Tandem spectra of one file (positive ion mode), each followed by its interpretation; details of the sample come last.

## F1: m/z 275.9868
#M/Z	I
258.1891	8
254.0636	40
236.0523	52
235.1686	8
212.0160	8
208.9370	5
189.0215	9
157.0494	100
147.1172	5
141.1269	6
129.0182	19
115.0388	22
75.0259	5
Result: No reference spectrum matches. Formula: undetermined. Eluted at 10.9 min.

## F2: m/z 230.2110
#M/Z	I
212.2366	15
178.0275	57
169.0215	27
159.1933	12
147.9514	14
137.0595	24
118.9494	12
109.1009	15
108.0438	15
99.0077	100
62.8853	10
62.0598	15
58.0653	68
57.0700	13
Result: Best ion formula, uncertain: C13H28NO2+. Eluted at 10.9 min.

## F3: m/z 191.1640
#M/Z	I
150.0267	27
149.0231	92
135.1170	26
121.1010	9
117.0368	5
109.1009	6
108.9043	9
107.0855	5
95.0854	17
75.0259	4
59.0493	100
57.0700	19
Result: Ion C10H23O3+, likely [M+H]+ of C10H22O3; structure open. Eluted at 10.9 min.

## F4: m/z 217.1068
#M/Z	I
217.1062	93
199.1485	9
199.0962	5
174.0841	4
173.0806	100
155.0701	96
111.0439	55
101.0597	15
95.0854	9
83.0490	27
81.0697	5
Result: [M+H]+ of C10H16O5; a weak lead is Lactone G (AA-DEG), O=C1CCCCC(=O)OCCOCCO1 or something close to it. Eluted at 10.9 min.
Structure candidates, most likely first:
  Lactone G (AA-DEG), O=C1CCCCC(=O)OCCOCCO1 as [M+H]+ 46%
  bis(2-hydroxyethyl) hexanedioate, O=C(CCCCC(=O)OCCO)OCCO as [M+H-H2O]+ 7%
  6-[2-(2-hydroxyethoxy)ethoxy]-6-oxohexanoic acid, O=C(O)CCCCC(=O)OCCOCCO as [M+H-H2O]+ 6%
  other 41%
Fragment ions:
  217.1062 C10H17O5+ (precursor)
  199.0962 C10H15O4+ (H2O lost)
  173.0806 C8H13O4+ (C2H4O lost)
  155.0701 C8H11O3+ (C2H6O2 lost)
  111.0439 C6H7O2+
  101.0597 C5H9O2+
  95.0854 C7H11+
  83.0490 C5H7O+
  81.0697 C6H9+

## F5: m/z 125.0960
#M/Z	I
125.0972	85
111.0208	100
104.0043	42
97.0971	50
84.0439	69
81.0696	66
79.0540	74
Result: Composition C8H13O+; not identified further. Eluted at 10.9 min.

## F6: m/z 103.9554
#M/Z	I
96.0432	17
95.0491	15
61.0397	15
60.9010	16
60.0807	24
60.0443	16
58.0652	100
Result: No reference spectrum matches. Formula: undetermined. Eluted at 10.9 min.

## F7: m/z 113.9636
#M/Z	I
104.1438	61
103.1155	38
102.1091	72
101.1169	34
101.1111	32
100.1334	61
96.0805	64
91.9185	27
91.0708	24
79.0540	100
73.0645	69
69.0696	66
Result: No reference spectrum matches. Formula: undetermined. Eluted at 10.9 min.

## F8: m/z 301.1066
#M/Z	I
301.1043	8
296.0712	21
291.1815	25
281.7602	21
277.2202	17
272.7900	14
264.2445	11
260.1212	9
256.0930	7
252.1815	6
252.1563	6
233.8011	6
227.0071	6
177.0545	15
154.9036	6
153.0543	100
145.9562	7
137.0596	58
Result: Ion C17H17O5+, likely [M+H]+ of C17H16O5; structure open. This scan alone may not settle the call. Eluted at 10.9 min.
Structure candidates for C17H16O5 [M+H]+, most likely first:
  4-Hydroxyhomopterocarpin, COc1ccc2c(c1)OC1c3ccc(OC)c(O)c3OCC21 6%
  8-Hydroxy-3,9-dimethoxypterocarpan, COc1ccc2c(c1)OCC1c3cc(O)c(OC)cc3OC21 5%
  other 89%
Fragment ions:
  301.1043 C17H17O5+ (precursor)
  177.0545 C10H9O3+
  153.0543 C8H9O3+
  137.0596 C8H9O2+

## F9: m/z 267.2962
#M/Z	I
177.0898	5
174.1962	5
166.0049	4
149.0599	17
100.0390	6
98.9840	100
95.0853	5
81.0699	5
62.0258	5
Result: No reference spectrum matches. Formula: undetermined. Eluted at 10.9 min.

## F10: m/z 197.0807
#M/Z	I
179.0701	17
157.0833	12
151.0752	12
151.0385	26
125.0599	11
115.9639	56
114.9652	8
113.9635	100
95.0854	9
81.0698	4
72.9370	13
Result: Ion C10H13O4+, likely [M+H]+ of C10H12O4; structure open. Much of the strong signal is not assigned to this ion. Eluted at 11.0 min.

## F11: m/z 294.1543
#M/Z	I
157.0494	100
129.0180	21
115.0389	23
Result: [M+NH4]+ of C12H20O7, probably Triethyl citrate, CCOC(=O)CC(O)(CC(=O)OCC)C(=O)OCC. Likely class: Carboxylic acids and derivatives. Eluted at 11.0 min.
Structure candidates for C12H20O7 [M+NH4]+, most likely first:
  Triethyl citrate, CCOC(=O)CC(O)(CC(=O)OCC)C(=O)OCC 87%
  other 13%
Fragment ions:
  157.0494 C7H9O4+
  129.0180 C5H5O4+
  115.0389 C5H7O3+

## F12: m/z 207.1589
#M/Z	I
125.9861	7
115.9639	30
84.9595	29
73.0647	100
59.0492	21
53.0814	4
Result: Ion C10H23O4+, likely [M+H]+ of C10H22O4; structure open. The call may need more than this one scan. Eluted at 11.0 min.
Structure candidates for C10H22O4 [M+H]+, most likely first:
  COCC(C)OCC(C)OCC(C)O 32%
  2-[2-(2-methoxypropoxy)propoxy]propan-1-ol, COC(C)COC(C)COC(C)CO 3%
  other 65%
Fragment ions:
  73.0647 C4H9O+
  59.0492 C3H7O+

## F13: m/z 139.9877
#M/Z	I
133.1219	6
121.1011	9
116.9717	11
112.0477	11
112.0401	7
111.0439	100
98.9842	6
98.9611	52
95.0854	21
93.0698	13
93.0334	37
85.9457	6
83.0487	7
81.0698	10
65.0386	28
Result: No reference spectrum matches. Formula: undetermined. Eluted at 11.0 min.

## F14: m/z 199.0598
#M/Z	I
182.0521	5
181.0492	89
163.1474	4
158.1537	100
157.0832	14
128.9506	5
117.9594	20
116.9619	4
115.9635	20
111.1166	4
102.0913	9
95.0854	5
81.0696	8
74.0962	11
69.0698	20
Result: Ion C9H11O5+, likely [M+H]+ of C9H10O5; structure open. Much of the strong signal is not assigned to this ion. Eluted at 11.2 min.

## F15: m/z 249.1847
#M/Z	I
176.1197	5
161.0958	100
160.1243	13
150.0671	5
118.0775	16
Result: Ion C16H25O2+, likely [M+H]+ of C16H24O2; structure open. Eluted at 11.3 min.
Fragment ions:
  161.0958 C11H13O+ (C5H12O lost)
  160.1243 C12H16+•
  118.0775 C9H10+•

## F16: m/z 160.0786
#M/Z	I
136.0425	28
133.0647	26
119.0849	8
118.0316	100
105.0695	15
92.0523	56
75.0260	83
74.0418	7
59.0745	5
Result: Best ion formula, uncertain: C7H14NOS+. Eluted at 11.3 min.
Fragment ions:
  118.0316 C4H8NOS+ (C3H6 lost)
  92.0523 C3H10NS+ (C4H4O lost)
  75.0260 C3H7S+ (C4H7NO lost)

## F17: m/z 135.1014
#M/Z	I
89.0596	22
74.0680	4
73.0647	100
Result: [M+H]+ of C6H14O3, probably 2-(2-Ethoxyethoxy)ethanol, CCOCCOCCO. Eluted at 11.3 min.
Structure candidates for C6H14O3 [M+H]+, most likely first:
  2-(2-Ethoxyethoxy)ethanol, CCOCCOCCO 80%
  other 20%
Fragment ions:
  89.0596 C4H9O2+ (C2H6O lost)
  73.0647 C4H9O+ (piece *CCOCC)

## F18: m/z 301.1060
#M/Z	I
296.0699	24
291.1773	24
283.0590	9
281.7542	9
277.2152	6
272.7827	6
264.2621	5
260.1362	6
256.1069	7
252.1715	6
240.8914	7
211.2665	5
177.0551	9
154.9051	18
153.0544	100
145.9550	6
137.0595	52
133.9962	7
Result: Ion C17H17O5+, likely [M+H]+ of C17H16O5; structure open. This scan alone may not settle the call. Eluted at 11.3 min.
Structure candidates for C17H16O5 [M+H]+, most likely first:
  8-Hydroxy-3,9-dimethoxypterocarpan, COc1ccc2c(c1)OCC1c3cc(O)c(OC)cc3OC21 6%
  4-Hydroxyhomopterocarpin, COc1ccc2c(c1)OC1c3ccc(OC)c(O)c3OCC21 4%
  other 90%
Fragment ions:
  177.0551 C10H9O3+
  153.0544 C8H9O3+
  137.0595 C8H9O2+

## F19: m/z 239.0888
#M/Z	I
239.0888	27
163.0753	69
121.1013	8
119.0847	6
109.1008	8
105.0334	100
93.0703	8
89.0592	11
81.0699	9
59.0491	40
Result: [M+Na]+ of C10H16O5; best candidate, uncertain: Lactone G (AA-DEG), O=C1CCCCC(=O)OCCOCCO1. This ion alone may not settle the call. Eluted at 11.4 min.
Fragment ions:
  239.0888 C10H16NaO5+ (precursor)
  163.0753 C10H11O2+ (H5NaO3 lost)
  121.1013 C9H13+
  119.0847 C9H11+
  109.1008 C8H13+
  105.0334 C7H5O+
  93.0703 C7H9+
  89.0592 C4H9O2+
  81.0699 C6H9+
  59.0491 C3H7O+

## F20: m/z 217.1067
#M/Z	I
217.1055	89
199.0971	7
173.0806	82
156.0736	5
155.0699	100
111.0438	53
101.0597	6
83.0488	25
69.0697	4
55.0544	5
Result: [M+H]+ of C10H16O5; best candidate, uncertain: Lactone G (AA-DEG), O=C1CCCCC(=O)OCCOCCO1. Eluted at 11.4 min.
Structure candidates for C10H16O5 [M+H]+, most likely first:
  Lactone G (AA-DEG), O=C1CCCCC(=O)OCCOCCO1 61%
  other 39%
Fragment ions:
  217.1055 C10H17O5+ (precursor)
  199.0971 C10H15O4+ (H2O lost)
  173.0806 C8H13O4+ (C2H4O lost)
  155.0699 C8H11O3+ (C2H6O2 lost)
  111.0438 C6H7O2+
  101.0597 C5H9O2+
  83.0488 C5H7O+
  69.0697 C5H9+
  55.0544 C4H7+

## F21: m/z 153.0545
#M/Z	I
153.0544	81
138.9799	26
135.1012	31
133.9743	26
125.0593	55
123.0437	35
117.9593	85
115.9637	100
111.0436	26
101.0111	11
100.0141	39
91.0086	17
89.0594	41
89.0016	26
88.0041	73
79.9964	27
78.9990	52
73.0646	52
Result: Best ion formula, uncertain: C8H9O3+. Much of the strong signal is not assigned to this ion. Eluted at 11.4 min.

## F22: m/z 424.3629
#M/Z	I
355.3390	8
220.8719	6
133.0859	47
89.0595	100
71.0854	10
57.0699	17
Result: [M+NH4]+ of C22H46O6; probably Laureth-5, CCCCCCCCCCCCOCCOCCOCCOCCOCCO or a near isomer. Eluted at 11.4 min.
Structure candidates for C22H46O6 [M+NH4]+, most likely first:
  Laureth-5, CCCCCCCCCCCCOCCOCCOCCOCCOCCO 73%
  other 27%
Fragment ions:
  71.0854 C5H11+
  57.0699 C4H9+

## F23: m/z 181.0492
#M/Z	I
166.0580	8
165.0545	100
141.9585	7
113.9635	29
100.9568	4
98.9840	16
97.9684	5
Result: Ion C9H9O4+, likely [M+H]+ of C9H8O4; structure open. Eluted at 11.5 min.

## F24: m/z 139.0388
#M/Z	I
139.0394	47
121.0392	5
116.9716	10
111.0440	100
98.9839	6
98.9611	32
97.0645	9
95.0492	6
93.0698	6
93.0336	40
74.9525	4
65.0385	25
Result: [M+H]+ of C7H6O3; best candidate, uncertain: 3,4-Dihydroxybenzaldehyde, O=Cc1ccc(O)c(O)c1. Eluted at 11.5 min.
Structure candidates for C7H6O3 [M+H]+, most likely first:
  3,4-Dihydroxybenzaldehyde, O=Cc1ccc(O)c(O)c1 58%
  2,3-Dihydroxybenzaldehyde, O=Cc1cccc(O)c1O 6%
  2,5-Dihydroxybenzaldehyde, O=Cc1cc(O)ccc1O 4%
  other 32%
Fragment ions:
  139.0394 C7H7O3+ (precursor)
  111.0440 C6H7O2+ (CO lost)
  95.0492 C6H7O+ (CO2 lost)
  93.0336 C6H5O+ (CH2O2 lost)
  65.0385 C5H5+ (C2H2O3 lost)

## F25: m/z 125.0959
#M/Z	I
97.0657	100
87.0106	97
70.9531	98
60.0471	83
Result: Ion C8H13O+, likely [M+H]+ of C8H12O; structure open. Eluted at 11.5 min.

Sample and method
The study covers: Aspergillaceae sp., Meruliaceae sp.
MS platform: Q Exactive Plus
Study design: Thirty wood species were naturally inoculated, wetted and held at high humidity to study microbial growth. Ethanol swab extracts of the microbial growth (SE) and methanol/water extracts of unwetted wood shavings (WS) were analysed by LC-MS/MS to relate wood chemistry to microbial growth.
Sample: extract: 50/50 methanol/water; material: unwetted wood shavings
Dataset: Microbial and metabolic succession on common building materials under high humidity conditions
